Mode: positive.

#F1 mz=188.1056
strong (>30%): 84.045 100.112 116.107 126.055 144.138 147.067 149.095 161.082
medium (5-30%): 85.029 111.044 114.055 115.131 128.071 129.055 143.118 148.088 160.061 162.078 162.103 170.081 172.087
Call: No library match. No confident formula. Low-mass fragments fit 161.082 C8H9N4+, 147.067 C7H7N4+, 129.055 C6H9O3+, 100.112 C6H14N+, 84.045 C4H6NO+. Retention 0.5 min.

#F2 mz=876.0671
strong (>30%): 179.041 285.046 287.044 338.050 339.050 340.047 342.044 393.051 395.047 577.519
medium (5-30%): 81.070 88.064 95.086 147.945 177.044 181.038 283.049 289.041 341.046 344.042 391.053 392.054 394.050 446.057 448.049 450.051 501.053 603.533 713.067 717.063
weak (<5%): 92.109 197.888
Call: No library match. No confident formula. Low-mass fragments fit 95.086 C7H11+, 81.070 C6H9+. Retention 0.6 min.

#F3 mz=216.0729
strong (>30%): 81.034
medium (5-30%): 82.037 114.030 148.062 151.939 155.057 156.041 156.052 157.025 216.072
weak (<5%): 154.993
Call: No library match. Formula candidates: C6H10N5O4+ 0.90. If right, neutral C6H9N5O4, [M+H]+. Under C6H10N5O4+: fragments: 157.025 C5H5N2O4+, 156.041 C5H6N3O3+, 155.057 C5H7N4O2+, 114.030 C3H4N3O2+. Neutral losses: C2H4O2 to 156.052. Retention 1.0 min.

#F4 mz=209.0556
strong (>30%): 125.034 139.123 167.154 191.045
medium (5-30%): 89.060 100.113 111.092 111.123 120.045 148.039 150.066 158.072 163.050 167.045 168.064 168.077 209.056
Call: Likely formula C9H8N2O4 ([M+H]+, ion C9H9N2O4+). Retention 1.3 min.

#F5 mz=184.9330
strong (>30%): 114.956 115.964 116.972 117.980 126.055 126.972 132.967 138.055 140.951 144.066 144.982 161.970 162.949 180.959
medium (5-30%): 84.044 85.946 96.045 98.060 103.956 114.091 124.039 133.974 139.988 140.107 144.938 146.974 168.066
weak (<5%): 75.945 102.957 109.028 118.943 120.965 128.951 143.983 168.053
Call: Likely inorganic or metal-containing ion. Retention 2.5 min.

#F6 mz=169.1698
strong (>30%): 124.112 [C8H14N+ loss of C2H7N] 169.170 [precursor]
medium (5-30%): 96.081 [C6H10N+ loss of C4H11N] 98.096 [C6H12N+ loss of C4H9N] 110.096 [C7H12N+ loss of C3H9N] 111.080 125.096 125.107 [C7H13N2+ loss of C3H8] 125.116 126.128 [C8H16N+ loss of C2H5N] 152.107 153.091 167.153
weak (<5%): 84.081 93.070 95.049 112.076
Call: Likely formula C10H20N2 ([M+H]+, ion C10H21N2+). Retention 3.2 min.

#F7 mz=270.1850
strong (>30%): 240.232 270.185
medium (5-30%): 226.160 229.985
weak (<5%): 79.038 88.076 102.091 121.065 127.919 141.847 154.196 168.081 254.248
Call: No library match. No confident formula. Low-mass fragments fit 121.065 C8H9O+, 88.076 C4H10NO+. Retention 3.7 min.

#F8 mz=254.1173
strong (>30%): 192.081 [C14H10N+ loss of C2H6O2] 254.117 [precursor]
weak (<5%): 87.044 [C4H7O2+ loss of C12H9N] 103.981 145.110 193.084 206.837 210.092 [C14H12NO+ loss of C2H4O] 210.823
Call: Ion formula probably C16H16NO2+. Retention 4.0 min.
Candidates, with the chance of each: 0.39 5-methyl-3,4-diphenyl-4H-1,2-oxazol-5-ol, CC1(O)ON=C(c2ccccc2)C1c1ccccc1 as [M+H]+; 0.04 O=C(O)C1CCCc2ccc(-c3ccccc3)c[n+]21 as [M]+; 0.03 2-[2-hydroxyethyl(methyl)amino]phenalen-1-one, CN(CCO)C1=Cc2cccc3cccc(c23)C1=O as [M+H]+; 0.54 other

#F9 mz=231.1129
strong (>30%): 158.097 [C11H12N+ loss of C2H3NO2] 173.033 188.070 [C11H10NO2+ loss of C2H5N]
medium (5-30%): 97.064 [C6H9O+ loss of C7H6N2O] 130.065 [C9H8N+ indolylmethyl (quinolinium)] 132.007 132.990 143.072 146.060 [C9H8NO+ loss of C4H7NO] 154.065 [C11H8N+ loss of C2H7NO2] 159.100 168.081 [C12H10N+ loss of CH5NO2] 214.086 [C13H12NO2+ loss of NH3] 231.112 [precursor]
Call: Likely Tetrahydroharman-3-carboxylic acid, CC1NC(C(=O)O)Cc2c1[nH]c1ccccc21 (C13H14N2O2, [M+H]+). Retention 4.1 min.
Candidates for C13H14N2O2 [M+H]+, with the chance of each: 0.72 Tetrahydroharman-3-carboxylic acid, CC1NC(C(=O)O)Cc2c1[nH]c1ccccc21; 0.28 other

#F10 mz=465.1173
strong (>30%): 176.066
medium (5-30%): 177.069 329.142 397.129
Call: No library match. Formula candidates: C20H26NaO9S+ 0.09. Retention 4.5 min.

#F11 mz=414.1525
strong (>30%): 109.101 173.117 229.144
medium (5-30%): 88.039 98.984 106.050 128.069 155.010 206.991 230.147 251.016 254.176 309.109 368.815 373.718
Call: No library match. No confident formula. Low-mass fragments fit 173.117 C9H17O3+, 109.101 C8H13+, 106.050 C3H8NO3+, 88.039 C3H6NO2+. Retention 5.0 min.

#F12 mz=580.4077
strong (>30%): 104.107 [C5H14NO+] 184.073 [C5H15NO4P+] 522.356 [C26H53NO7P+ loss of C2H6N2]
medium (5-30%): 86.097 [C5H12N+] 185.076 504.347 [C26H51NO6P+ loss of C2H8N2O] 523.358
weak (<5%): 105.110 447.203 505.344
Call: Ion formula probably C28H59N3O7P+. Retention 5.1 min.

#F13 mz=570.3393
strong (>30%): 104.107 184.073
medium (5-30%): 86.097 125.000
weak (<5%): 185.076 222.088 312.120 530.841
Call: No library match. No confident formula. Low-mass fragments fit 104.107 C5H14NO+, 86.097 C5H12N+. Retention 5.1 min.

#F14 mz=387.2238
strong (>30%): 215.139 [C10H19N2O3+ loss of C7H12N2O3]
medium (5-30%): 100.076 [C5H10NO+] 145.097 [C6H13N2O2+] 216.143
weak (<5%): 89.060 133.086
Call: Ion formula probably C17H31N4O6+. Retention 5.3 min.

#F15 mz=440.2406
strong (>30%): 104.107 [C5H14NO+] 184.073 [C5H15NO4P+]
medium (5-30%): 86.096 [C5H12N+] 440.238 [precursor]
weak (<5%): 125.000
Call: Tentatively the lipid PC 11:0 (C19H38NO8P, [M+H]+). Retention 5.5 min.

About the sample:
Source: Homo sapiens
MS platform: Q Exactive
Study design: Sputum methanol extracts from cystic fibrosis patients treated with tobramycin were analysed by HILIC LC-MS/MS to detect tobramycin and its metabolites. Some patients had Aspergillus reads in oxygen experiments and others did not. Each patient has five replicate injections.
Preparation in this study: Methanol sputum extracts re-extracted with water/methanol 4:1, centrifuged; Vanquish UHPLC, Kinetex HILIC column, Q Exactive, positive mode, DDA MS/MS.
Sample metadata: material: sputum; treatment: tobramycin; method: HILIC positive DDA Q Exactive; extract: methanol, then water/methanol 4:1; clinical group: cystic fibrosis
Title: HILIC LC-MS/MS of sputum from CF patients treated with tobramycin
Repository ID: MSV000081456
